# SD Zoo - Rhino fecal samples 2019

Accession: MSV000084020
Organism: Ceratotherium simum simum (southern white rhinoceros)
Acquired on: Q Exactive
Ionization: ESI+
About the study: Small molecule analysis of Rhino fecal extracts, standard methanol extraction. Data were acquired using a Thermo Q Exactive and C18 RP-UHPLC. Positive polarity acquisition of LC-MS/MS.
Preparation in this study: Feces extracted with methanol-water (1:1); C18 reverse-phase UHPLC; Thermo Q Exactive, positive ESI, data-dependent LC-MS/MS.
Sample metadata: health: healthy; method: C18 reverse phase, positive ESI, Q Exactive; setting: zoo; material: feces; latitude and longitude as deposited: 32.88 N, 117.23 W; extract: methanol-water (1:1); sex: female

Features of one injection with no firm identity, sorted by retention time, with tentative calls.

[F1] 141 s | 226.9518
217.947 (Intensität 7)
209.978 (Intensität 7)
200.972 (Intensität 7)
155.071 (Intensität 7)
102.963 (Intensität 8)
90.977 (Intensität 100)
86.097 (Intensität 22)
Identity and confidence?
Reads as inorganic or metal-containing ion.

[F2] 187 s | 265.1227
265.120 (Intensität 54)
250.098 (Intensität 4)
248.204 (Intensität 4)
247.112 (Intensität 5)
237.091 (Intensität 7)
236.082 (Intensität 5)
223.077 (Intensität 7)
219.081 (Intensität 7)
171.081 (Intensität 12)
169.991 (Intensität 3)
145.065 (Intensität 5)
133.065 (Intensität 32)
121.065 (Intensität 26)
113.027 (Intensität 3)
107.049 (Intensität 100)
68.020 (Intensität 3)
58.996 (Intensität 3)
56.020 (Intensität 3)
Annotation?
Tentative formulas, best first: C18H17O2+, score 0.95. Under C18H17O2+: fragment formulas: 247.112 C18H15O+, 237.091 C16H13O2+, 219.081 C16H11O+, 171.081 C12H11O+, 145.065 C10H9O+, 133.065 C9H9O+, 121.065 C8H9O+, 107.049 C7H7O+.

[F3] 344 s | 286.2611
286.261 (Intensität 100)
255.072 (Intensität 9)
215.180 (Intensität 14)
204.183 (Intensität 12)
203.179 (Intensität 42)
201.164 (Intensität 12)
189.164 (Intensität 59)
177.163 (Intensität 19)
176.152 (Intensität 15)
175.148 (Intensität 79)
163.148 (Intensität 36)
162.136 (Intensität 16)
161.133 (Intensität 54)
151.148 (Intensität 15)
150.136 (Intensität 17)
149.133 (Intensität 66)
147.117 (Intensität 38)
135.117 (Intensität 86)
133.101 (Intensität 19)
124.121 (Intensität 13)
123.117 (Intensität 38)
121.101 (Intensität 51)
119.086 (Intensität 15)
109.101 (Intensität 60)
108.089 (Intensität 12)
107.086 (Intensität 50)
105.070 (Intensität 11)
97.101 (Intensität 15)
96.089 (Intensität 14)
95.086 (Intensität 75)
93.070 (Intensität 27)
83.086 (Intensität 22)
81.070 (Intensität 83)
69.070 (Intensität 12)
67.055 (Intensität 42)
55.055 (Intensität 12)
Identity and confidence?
Composition C21H33+; not identified further. The selected precursor is its M+1 isotope peak.

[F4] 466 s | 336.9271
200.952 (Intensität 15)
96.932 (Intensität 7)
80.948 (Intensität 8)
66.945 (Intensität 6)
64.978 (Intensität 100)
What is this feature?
Reads as inorganic or metal-containing ion.
